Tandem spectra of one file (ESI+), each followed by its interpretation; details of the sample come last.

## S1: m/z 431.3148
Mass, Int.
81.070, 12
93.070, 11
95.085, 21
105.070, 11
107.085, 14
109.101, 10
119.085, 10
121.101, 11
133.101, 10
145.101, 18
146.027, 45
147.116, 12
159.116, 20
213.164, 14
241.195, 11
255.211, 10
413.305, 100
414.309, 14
[M+H-2H2O]+ of C27H46O6; probably CC(CCCC(CO)C(=O)O)C1CCC2C3C(O)CC4CC(O)CCC4(C)C3CC(O)C12C or a near isomer. Class: Steroids and steroid derivatives. (p = 0.90). RT = 265 s.
Possible structures for C27H46O6 [M+H-2H2O]+ (probability): CC(CCCC(CO)C(=O)O)C1CCC2C3C(O)CC4CC(O)CCC4(C)C3CC(O)C12C 0.32; CC(CCC(O)C(C)C(=O)O)C1CCC2C3C(O)CC4CC(O)CCC4(C)C3CC(O)C12C 0.07; CC(CC(O)CC(C)C1CCC2C3C(O)CC4CC(O)CCC4(C)C3CC(O)C12C)C(=O)O 0.04; other 0.57
Peak formulas, by exact mass: 413.305 C27H41O3+ loss of H2O; 255.211 C19H27+; 241.195 C18H25+; 213.164 C16H21+; 159.116 C12H15+; 147.116 C11H15+; 145.101 C11H13+; 133.101 C10H13+; 121.101 C9H13+; 119.085 C9H11+; 109.101 C8H13+; 107.085 C8H11+; 105.070 C8H9+; 95.085 C7H11+; 93.070 C7H9+; 81.070 C6H9+

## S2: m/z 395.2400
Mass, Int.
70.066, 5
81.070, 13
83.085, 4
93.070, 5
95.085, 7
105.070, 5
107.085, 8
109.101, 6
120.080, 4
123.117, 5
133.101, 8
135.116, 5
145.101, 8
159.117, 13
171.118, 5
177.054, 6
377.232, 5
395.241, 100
Small ions: 159.117 C12H15+, 145.101 C11H13+, 135.116 C10H15+, 133.101 C10H13+, 123.117 C9H15+, 120.080 C8H10N+, 109.101 C8H13+, 107.085 C8H11+, 105.070 C8H9+, 95.085 C7H11+, 93.070 C7H9+, 83.085 C6H11+, 81.070 C6H9+, 70.066 C4H8N+. No confident formula. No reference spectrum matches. RT = 265 s

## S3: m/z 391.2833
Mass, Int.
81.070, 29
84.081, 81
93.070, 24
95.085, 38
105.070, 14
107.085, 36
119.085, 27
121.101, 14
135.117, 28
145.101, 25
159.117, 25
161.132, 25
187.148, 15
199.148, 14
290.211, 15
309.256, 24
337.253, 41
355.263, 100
Mass differences fit 2 H2O to 355.263, 3 H2O to 337.253. Small ions: 161.132 C12H17+, 159.117 C12H15+, 145.101 C11H13+, 135.117 C10H15+, 121.101 C9H13+, 119.085 C9H11+, 107.085 C8H11+, 105.070 C8H9+, 95.085 C7H11+, 93.070 C7H9+, 84.081 C5H10N+, 81.070 C6H9+. No confident formula. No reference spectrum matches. RT = 259 s

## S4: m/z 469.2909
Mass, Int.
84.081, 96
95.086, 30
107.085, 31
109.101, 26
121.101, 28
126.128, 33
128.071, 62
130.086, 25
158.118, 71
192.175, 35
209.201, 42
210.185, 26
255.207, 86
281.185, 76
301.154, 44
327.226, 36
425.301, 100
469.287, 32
Mass differences fit CO2 to 425.301. Small ions: 158.118 C8H16NO2+, 130.086 C6H12NO2+, 128.071 C6H10NO2+, 126.128 C8H16N+, 121.101 C9H13+, 109.101 C8H13+, 107.085 C8H11+, 95.086 C7H11+, 84.081 C5H10N+. Formula candidates: C24H41N2O7+ (score 0.26, explains 95%). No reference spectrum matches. RT = 257 s

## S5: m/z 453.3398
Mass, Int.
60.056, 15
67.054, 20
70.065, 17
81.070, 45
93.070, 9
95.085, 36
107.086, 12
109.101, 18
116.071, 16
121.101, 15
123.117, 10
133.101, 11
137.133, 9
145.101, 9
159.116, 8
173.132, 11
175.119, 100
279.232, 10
Small ions: 173.132 C13H17+, 159.116 C12H15+, 145.101 C11H13+, 137.133 C10H17+, 133.101 C10H13+, 123.117 C9H15+, 121.101 C9H13+, 116.071 C5H10NO2+, 109.101 C8H13+, 107.086 C8H11+, 95.085 C7H11+, 93.070 C7H9+, 81.070 C6H9+, 70.065 C4H8N+, 67.054 C5H7+. No confident formula. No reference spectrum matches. RT = 265 s

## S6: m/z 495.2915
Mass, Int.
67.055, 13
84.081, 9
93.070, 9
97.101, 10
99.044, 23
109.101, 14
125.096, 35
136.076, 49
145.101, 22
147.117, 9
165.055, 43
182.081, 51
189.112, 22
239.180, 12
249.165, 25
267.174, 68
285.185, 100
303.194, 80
Small ions: 147.117 C11H15+, 145.101 C11H13+, 136.076 C8H10NO+, 125.096 C8H13O+, 109.101 C8H13+, 99.044 C5H7O2+, 97.101 C7H13+, 93.070 C7H9+, 84.081 C5H10N+, 67.055 C5H7+. Formula candidates: C22H43N2O10+ (score 0.25, explains 100%). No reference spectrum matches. RT = 265 s

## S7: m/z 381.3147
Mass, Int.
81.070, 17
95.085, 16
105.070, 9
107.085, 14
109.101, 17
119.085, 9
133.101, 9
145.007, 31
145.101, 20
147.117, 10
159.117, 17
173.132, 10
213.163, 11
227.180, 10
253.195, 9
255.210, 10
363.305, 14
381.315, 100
The ion is C27H41O+. Class: Steroids and steroid derivatives. (p = 1.00). RT = 265 s.
Possible structures (probability): Secalciferol, C=C1CCC(O)CC1=CC=C1CCCC2(C)C1CCC2C(C)CCC(O)C(C)(C)O as [M+H-2H2O]+ 0.11; CC(CCC(O)C(C)(C)O)C1CCC2C3=CC=C4CC(O)CCC4(C)C3CCC21C as [M+H-2H2O]+ 0.08; 24-keto-25dehydrocholesterol, C=C(C)C(=O)CCC(C)C1CCC2C3CC=C4CC(O)CCC4(C)C3CCC12C as [M+H-H2O]+ 0.07; C=C(C)CC=CC(C)C1CCC2C3=CC=C4CC(O)CCC4(C)C3CCC21C as [M+H]+ 0.06; other 0.68
Peak formulas, by exact mass: 381.315 precursor; 363.305 C27H39+ loss of H2O; 255.210 C19H27+; 253.195 C19H25+; 227.180 C17H23+; 213.163 C16H21+; 173.132 C13H17+; 159.117 C12H15+; 147.117 C11H15+; 145.101 C11H13+; 133.101 C10H13+; 119.085 C9H11+; 109.101 C8H13+; 107.085 C8H11+; 105.070 C8H9+; 95.085 C7H11+; 81.070 C6H9+

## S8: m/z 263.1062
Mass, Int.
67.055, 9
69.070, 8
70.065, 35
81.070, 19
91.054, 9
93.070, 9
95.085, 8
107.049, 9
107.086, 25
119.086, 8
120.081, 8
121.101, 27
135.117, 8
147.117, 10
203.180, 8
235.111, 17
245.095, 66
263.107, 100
Mass differences fit H2O to 245.095, CO to 235.111. Small ions: 135.117 C10H15+, 121.101 C9H13+, 120.081 C8H10N+, 119.086 C9H11+, 107.086 C8H11+, 95.085 C7H11+, 93.070 C7H9+, 91.054 C7H7+, 81.070 C6H9+, 70.065 C4H8N+, 69.070 C5H9+, 67.055 C5H7+. No confident formula. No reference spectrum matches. RT = 257 s

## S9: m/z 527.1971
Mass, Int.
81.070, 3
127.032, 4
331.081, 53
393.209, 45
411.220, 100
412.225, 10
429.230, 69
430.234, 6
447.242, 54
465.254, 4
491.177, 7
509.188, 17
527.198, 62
Mass differences fit H2O to 509.188, SO3 to 447.242. Formula candidates: C25H36ClN2O6S+ (score 0.09, explains 93%). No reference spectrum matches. RT = 258 s

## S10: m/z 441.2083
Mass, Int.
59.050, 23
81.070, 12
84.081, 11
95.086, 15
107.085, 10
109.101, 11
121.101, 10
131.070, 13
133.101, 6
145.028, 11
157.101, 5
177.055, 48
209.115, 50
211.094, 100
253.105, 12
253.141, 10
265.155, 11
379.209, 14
Small ions: 157.101 C12H13+, 133.101 C10H13+, 131.070 C6H11O3+, 121.101 C9H13+, 109.101 C8H13+, 107.085 C8H11+, 95.086 C7H11+, 84.081 C5H10N+, 81.070 C6H9+, 59.050 C3H7O+. No confident formula. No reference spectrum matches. RT = 257 s

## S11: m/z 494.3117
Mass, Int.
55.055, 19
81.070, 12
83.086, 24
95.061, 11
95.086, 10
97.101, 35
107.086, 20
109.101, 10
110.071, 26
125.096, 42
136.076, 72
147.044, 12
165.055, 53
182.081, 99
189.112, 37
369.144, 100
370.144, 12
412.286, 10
Ion formula probably C27H44NO7+. Class: Carboxylic acids and derivatives. (p = 0.70). RT = 262 s.
Peak formulas, by exact mass: 412.286 C26H38NO3+ loss of CH6O4; 189.112 C9H17O4+; 182.081 C9H12NO3+; 165.055 C9H9O3+; 147.044 C9H7O2+; 136.076 C8H10NO+; 125.096 C8H13O+; 109.101 C8H13+; 107.086 C8H11+; 97.101 C7H13+; 95.086 C7H11+; 83.086 C6H11+; 81.070 C6H9+; 55.055 C4H7+

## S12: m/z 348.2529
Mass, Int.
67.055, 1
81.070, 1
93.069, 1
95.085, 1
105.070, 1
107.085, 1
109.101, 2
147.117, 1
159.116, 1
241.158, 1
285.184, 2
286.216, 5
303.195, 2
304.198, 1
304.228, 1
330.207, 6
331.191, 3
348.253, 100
The ion is C21H34NO3+. This scan alone may not settle the call. (p = 0.96). RT = 258 s.
Peak formulas, by exact mass: 348.253 precursor; 304.228 C19H30NO2+ loss of C2H4O; 303.195 C19H27O3+ loss of C2H7N; 286.216 C19H28NO+ loss of C2H6O2; 285.184 C19H25O2+ loss of C2H9NO; 159.116 C12H15+; 147.117 C11H15+; 109.101 C8H13+; 107.085 C8H11+; 105.070 C8H9+; 95.085 C7H11+; 93.069 C7H9+; 81.070 C6H9+; 67.055 C5H7+

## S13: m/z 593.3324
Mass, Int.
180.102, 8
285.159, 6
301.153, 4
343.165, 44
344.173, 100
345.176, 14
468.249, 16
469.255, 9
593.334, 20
Likely formula C33H44N4O6 ([M+H]+, ion C33H45N4O6+). Class: Tetrapyrroles and derivatives. (p = 0.73). RT = 260 s.
Possible structures for C33H44N4O6 [M+H]+ (probability): CCC1=C(C)C(Cc2[nH]c(C=C3N=C(CC4NC(=O)C(C)C4CC)C(C)=C3CCC(=O)O)c(CCC(=O)O)c2C)NC1=O (in silico) 0.16; other 0.84
Peak formulas, by exact mass: 593.334 precursor; 468.249 C26H34N3O5+; 344.173 C19H24N2O4+•; 343.165 C19H23N2O4+; 285.159 C17H21N2O2+; 180.102 C10H14NO2+

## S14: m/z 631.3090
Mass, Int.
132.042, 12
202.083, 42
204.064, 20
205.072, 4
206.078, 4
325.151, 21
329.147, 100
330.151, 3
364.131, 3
Ion formula probably C33H44N4NaO7+. (p = 0.51). RT = 256 s.
Possible structures for C33H44N4O7 [M+Na]+ (probability): CCC1=C(C)C(Cc2[nH]c(Cc3[nH]c(CC4NC(=O)C(C)=C4CCO)c(C)c3CCC(=O)O)c(CCC(=O)O)c2C)NC1=O 0.25; other 0.75
Peak formulas, by exact mass: 329.147 C16H22N2NaO4+; 202.083 C10H13NNaO2+; 132.042 C6H7NNaO+

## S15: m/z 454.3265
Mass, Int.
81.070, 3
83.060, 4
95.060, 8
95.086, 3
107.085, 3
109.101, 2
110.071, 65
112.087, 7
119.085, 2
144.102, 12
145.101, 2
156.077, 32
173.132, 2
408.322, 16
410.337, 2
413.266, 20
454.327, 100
Mass differences fit CH2O2 to 408.322. Small ions: 156.077 C6H10N3O2+, 144.102 C7H14NO2+, 112.087 C5H10N3+, 110.071 C5H8N3+, 95.086 C7H11+, 95.060 C5H7N2+, 83.060 C4H7N2+. No confident formula. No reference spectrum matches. RT = 257 s

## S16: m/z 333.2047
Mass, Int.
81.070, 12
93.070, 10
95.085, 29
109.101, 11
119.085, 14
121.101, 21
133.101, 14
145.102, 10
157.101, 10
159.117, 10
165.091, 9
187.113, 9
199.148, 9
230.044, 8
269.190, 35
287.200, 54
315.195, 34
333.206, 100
Mass differences fit H2O to 315.195, CH2O2 to 287.200, CH2O2 + H2O to 269.190. Small ions: 159.117 C12H15+, 157.101 C12H13+, 145.102 C11H13+, 133.101 C10H13+, 121.101 C9H13+, 119.085 C9H11+, 109.101 C8H13+, 95.085 C7H11+, 93.070 C7H9+, 81.070 C6H9+. No confident formula. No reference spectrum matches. RT = 260 s

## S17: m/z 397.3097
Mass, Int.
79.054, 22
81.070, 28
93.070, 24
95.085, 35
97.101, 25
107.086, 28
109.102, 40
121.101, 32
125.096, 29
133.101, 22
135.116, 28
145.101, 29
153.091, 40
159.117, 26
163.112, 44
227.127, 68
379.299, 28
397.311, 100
Mass differences fit H2O to 379.299. Small ions: 163.112 C11H15O+, 159.117 C12H15+, 145.101 C11H13+, 135.116 C10H15+, 133.101 C10H13+, 125.096 C8H13O+, 121.101 C9H13+, 109.102 C8H13+, 107.086 C8H11+, 97.101 C7H13+, 95.085 C7H11+, 93.070 C7H9+, 81.070 C6H9+, 79.054 C6H7+. No confident formula. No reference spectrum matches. RT = 256 s

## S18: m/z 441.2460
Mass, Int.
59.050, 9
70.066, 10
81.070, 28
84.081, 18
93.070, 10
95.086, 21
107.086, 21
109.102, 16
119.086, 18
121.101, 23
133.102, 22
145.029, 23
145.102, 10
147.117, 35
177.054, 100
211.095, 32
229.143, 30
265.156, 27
Small ions: 147.117 C11H15+, 145.102 C11H13+, 133.102 C10H13+, 121.101 C9H13+, 119.086 C9H11+, 109.102 C8H13+, 107.086 C8H11+, 95.086 C7H11+, 93.070 C7H9+, 84.081 C5H10N+, 81.070 C6H9+, 70.066 C4H8N+, 59.050 C3H7O+. No confident formula. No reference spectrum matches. RT = 254 s

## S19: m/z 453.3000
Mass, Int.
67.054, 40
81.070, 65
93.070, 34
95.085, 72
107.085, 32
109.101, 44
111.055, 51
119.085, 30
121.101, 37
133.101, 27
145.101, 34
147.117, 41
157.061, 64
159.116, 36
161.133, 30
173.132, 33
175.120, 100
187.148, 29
Small ions: 173.132 C13H17+, 161.133 C12H17+, 159.116 C12H15+, 157.061 C6H9N2O3+, 147.117 C11H15+, 145.101 C11H13+, 133.101 C10H13+, 121.101 C9H13+, 119.085 C9H11+, 111.055 C5H7N2O+, 109.101 C8H13+, 107.085 C8H11+, 95.085 C7H11+, 93.070 C7H9+, 81.070 C6H9+, 67.054 C5H7+. No confident formula. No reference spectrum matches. RT = 264 s

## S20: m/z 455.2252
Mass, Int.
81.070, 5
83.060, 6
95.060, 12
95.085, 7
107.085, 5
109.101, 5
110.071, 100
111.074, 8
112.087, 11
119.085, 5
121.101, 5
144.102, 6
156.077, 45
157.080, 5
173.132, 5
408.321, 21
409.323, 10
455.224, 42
Small ions: 156.077 C6H10N3O2+, 144.102 C7H14NO2+, 121.101 C9H13+, 119.085 C9H11+, 112.087 C5H10N3+, 110.071 C5H8N3+, 109.101 C8H13+, 95.085 C7H11+, 95.060 C5H7N2+, 83.060 C4H7N2+, 81.070 C6H9+. No confident formula. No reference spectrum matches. RT = 261 s

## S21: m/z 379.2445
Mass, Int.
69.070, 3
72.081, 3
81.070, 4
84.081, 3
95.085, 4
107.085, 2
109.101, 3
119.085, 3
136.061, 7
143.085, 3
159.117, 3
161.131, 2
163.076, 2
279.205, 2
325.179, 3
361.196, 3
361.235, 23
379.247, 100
Mass differences fit H2O to 361.235. Small ions: 159.117 C12H15+, 143.085 C11H11+, 119.085 C9H11+, 109.101 C8H13+, 107.085 C8H11+, 95.085 C7H11+, 84.081 C5H10N+, 81.070 C6H9+, 72.081 C4H10N+, 69.070 C5H9+. No confident formula. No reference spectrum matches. RT = 255 s

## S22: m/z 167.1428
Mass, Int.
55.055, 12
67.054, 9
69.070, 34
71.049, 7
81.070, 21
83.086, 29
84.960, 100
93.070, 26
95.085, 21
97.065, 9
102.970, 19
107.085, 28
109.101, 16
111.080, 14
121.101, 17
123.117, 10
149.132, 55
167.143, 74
The ion is C11H19O+. (p = 1.00). RT = 266 s.
Peak formulas, by exact mass: 167.143 precursor; 149.132 C11H17+ loss of H2O; 123.117 C9H15+ loss of C2H4O; 121.101 C9H13+ loss of C2H6O; 111.080 C7H11O+ loss of C4H8; 109.101 C8H13+ loss of C3H6O; 107.085 C8H11+ loss of C3H8O; 97.065 C6H9O+ loss of C5H10; 95.085 C7H11+ loss of C4H8O; 93.070 C7H9+ loss of C4H10O; 83.086 C6H11+ loss of C5H8O; 81.070 C6H9+ loss of C5H10O; 71.049 C4H7O+ loss of C7H12; 69.070 C5H9+ loss of C6H10O; 67.054 C5H7+; 55.055 C4H7+

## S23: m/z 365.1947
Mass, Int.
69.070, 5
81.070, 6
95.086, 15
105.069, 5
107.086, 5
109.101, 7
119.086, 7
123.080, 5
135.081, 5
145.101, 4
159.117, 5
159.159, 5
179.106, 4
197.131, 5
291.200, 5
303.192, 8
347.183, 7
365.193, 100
Mass differences fit H2O to 347.183. Small ions: 159.117 C12H15+, 145.101 C11H13+, 135.081 C9H11O+, 123.080 C8H11O+, 119.086 C9H11+, 109.101 C8H13+, 107.086 C8H11+, 105.069 C8H9+, 95.086 C7H11+, 81.070 C6H9+, 69.070 C5H9+. No confident formula. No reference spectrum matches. RT = 263 s

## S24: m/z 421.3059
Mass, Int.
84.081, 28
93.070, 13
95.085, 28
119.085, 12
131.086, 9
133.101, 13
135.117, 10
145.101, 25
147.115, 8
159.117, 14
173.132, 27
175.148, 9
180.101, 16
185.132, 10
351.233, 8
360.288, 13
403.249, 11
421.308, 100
Ion formula probably C24H41N2O4+. This scan alone may not settle the call. (p = 0.77). RT = 254 s.
Peak formulas, by exact mass: 421.308 precursor; 360.288 C23H38NO2+ loss of CH3NO2; 185.132 C14H17+; 180.101 C10H14NO2+; 175.148 C13H19+; 173.132 C13H17+; 159.117 C12H15+; 145.101 C11H13+; 135.117 C10H15+; 133.101 C10H13+; 131.086 C10H11+; 119.085 C9H11+; 95.085 C7H11+; 93.070 C7H9+; 84.081 C5H10N+

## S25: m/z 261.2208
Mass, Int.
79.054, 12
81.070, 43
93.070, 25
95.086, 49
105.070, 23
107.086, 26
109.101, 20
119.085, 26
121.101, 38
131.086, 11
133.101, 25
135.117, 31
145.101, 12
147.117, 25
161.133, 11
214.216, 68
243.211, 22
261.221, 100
The ion is C18H29O+. (p = 1.00). RT = 263 s.
Peak formulas, by exact mass: 261.221 precursor; 243.211 C18H27+ loss of H2O; 161.133 C12H17+; 147.117 C11H15+; 145.101 C11H13+; 135.117 C10H15+; 133.101 C10H13+; 131.086 C10H11+; 121.101 C9H13+; 119.085 C9H11+; 109.101 C8H13+; 107.086 C8H11+; 105.070 C8H9+; 95.086 C7H11+; 93.070 C7H9+; 81.070 C6H9+; 79.054 C6H7+

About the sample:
Species: Mus musculus
Instrument: Q Exactive
Study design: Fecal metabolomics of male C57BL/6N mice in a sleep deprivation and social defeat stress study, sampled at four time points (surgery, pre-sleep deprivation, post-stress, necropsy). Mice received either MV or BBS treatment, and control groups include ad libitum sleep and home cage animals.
Strain: C57BL/6N
Material: stool
Treatment: MV
Method: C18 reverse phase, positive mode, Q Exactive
Latitude and longitude as deposited: 42.06 N, 87.67 W
Sleep: ad libitum
Time: surgery
Extract: methanol-water (1:1)
Study: ONR Primary - Stool
Accession: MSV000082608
